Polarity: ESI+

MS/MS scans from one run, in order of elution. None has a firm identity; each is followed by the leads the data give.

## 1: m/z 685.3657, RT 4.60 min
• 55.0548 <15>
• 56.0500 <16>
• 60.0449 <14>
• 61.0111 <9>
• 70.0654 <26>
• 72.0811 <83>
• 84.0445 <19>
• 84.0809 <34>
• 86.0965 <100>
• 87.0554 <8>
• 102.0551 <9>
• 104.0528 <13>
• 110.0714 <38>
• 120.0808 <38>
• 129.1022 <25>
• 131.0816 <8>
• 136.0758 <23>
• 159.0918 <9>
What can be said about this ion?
Fragments with one fitting formula: 159.0918 C10H11N2+, 136.0758 C8H10NO+, 131.0816 C5H11N2O2+, 129.1022 C6H13N2O+, 120.0808 C8H10N+, 110.0714 C5H8N3+, 102.0551 C4H8NO2+, 87.0554 C3H7N2O+, 86.0965 C5H12N+, 84.0809 C5H10N+, 84.0445 C4H6NO+, 72.0811 C4H10N+, 70.0654 C4H8N+, 60.0449 C2H6NO+, 56.0500 C3H6N+, 55.0548 C4H7+. Commonly read as 136.0758 (tyrosine immonium), 120.0808 (phenylalanine immonium), 110.0714 (histidine immonium), though other structures fit.

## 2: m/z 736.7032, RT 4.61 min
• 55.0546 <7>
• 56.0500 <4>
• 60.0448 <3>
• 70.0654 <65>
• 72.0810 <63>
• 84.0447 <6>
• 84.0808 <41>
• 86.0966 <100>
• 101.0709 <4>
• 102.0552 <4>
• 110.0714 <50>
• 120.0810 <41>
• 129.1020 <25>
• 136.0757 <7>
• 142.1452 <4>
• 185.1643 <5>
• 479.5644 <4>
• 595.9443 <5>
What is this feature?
Fragments with one fitting formula: 136.0757 C8H10NO+, 129.1020 C6H13N2O+, 120.0810 C8H10N+, 110.0714 C5H8N3+, 86.0966 C5H12N+, 84.0808 C5H10N+, 84.0447 C4H6NO+, 72.0810 C4H10N+, 70.0654 C4H8N+, 55.0546 C4H7+. Commonly read as 120.0810 (phenylalanine immonium), 110.0714 (histidine immonium), 86.0966 (leucine or isoleucine immonium), though other structures fit.

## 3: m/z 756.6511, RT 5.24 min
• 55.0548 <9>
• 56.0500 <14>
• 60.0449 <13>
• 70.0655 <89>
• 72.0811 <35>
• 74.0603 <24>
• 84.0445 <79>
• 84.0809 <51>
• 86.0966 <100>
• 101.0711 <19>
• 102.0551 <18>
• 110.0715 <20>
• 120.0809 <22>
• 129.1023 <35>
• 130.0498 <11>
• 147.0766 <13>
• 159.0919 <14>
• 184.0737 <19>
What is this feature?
Fragments with one fitting formula: 159.0919 C10H11N2+, 147.0766 C5H11N2O3+, 130.0498 C5H8NO3+, 129.1023 C6H13N2O+, 120.0809 C8H10N+, 110.0715 C5H8N3+, 102.0551 C4H8NO2+, 101.0711 C4H9N2O+, 86.0966 C5H12N+, 84.0809 C5H10N+, 84.0445 C4H6NO+, 74.0603 C3H8NO+, 72.0811 C4H10N+, 70.0655 C4H8N+, 60.0449 C2H6NO+, 56.0500 C3H6N+, 55.0548 C4H7+. Commonly read as 120.0809 (phenylalanine immonium), 110.0715 (histidine immonium), 84.0809 (lysine or pipecolate immonium), though other structures fit.

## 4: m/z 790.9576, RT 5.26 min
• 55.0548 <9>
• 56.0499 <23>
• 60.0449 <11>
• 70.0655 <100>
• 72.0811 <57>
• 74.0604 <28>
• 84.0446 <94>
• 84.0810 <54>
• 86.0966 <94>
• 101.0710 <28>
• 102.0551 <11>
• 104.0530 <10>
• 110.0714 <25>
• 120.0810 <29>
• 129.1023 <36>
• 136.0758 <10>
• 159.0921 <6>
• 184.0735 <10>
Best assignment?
Fragments with one fitting formula: 159.0921 C10H11N2+, 136.0758 C8H10NO+, 129.1023 C6H13N2O+, 120.0810 C8H10N+, 110.0714 C5H8N3+, 102.0551 C4H8NO2+, 101.0710 C4H9N2O+, 86.0966 C5H12N+, 84.0810 C5H10N+, 84.0446 C4H6NO+, 74.0604 C3H8NO+, 72.0811 C4H10N+, 70.0655 C4H8N+, 60.0449 C2H6NO+, 56.0499 C3H6N+, 55.0548 C4H7+. Commonly read as 120.0810 (phenylalanine immonium), 110.0714 (histidine immonium), 84.0810 (lysine or pipecolate immonium), though other structures fit.

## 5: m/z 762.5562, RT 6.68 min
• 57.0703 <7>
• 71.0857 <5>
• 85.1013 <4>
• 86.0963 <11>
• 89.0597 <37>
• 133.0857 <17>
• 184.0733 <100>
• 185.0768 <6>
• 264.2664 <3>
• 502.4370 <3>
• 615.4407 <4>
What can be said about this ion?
Fragments with one fitting formula: 133.0857 C6H13O3+, 89.0597 C4H9O2+, 86.0963 C5H12N+, 71.0857 C5H11+, 57.0703 C4H9+. Commonly read as 133.0857 (polyethylene glycol unit), 89.0597 (polyethylene glycol unit), though other structures fit.

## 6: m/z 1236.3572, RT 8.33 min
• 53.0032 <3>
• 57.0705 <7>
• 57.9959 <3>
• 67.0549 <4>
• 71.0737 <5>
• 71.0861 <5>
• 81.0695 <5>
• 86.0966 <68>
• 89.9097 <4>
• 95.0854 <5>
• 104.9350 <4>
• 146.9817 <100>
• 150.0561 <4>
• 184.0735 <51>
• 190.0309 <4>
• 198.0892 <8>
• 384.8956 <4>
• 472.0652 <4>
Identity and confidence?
Fragments with one fitting formula: 86.0966 C5H12N+, 81.0695 C6H9+, 71.0861 C5H11+, 57.0705 C4H9+.
